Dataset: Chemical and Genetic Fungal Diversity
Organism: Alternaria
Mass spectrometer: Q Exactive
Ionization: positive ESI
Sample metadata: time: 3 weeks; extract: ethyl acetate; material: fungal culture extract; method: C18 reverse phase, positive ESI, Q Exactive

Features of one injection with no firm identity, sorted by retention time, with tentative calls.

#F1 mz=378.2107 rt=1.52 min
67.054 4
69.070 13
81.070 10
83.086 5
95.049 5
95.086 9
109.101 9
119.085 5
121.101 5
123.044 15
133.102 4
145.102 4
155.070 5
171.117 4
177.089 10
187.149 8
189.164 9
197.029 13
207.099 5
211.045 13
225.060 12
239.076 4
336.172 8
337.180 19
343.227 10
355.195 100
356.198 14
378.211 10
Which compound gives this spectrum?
Low-mass fragments fit 155.070 C8H11O3+, 123.044 C7H7O2+, 109.101 C8H13+, 95.086 C7H11+, 81.070 C6H9+, 69.070 C5H9+.

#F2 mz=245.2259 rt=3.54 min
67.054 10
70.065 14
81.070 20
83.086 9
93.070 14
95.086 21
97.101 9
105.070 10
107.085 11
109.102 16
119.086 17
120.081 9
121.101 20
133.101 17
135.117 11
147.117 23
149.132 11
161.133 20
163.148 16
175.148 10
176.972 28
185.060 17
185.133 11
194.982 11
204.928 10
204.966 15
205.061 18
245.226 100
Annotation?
Low-mass fragments fit 161.133 C12H17+, 149.132 C11H17+, 147.117 C11H15+, 135.117 C10H15+, 133.101 C10H13+, 119.086 C9H11+, 109.102 C8H13+, 107.085 C8H11+, 105.070 C8H9+, 97.101 C7H13+, 95.086 C7H11+, 93.070 C7H9+, 83.086 C6H11+, 81.070 C6H9+, 67.054 C5H7+.

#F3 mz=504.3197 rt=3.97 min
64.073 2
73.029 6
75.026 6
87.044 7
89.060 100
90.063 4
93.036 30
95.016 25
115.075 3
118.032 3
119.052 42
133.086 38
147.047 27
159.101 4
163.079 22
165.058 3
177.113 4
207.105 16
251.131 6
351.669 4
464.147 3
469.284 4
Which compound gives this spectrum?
Low-mass fragments fit 133.086 C6H13O3+, 89.060 C4H9O2+, 87.044 C4H7O2+, 73.029 C3H5O2+. Often a marker: 133.086 (polyethylene glycol unit), 89.060 (polyethylene glycol unit); isomers are possible.
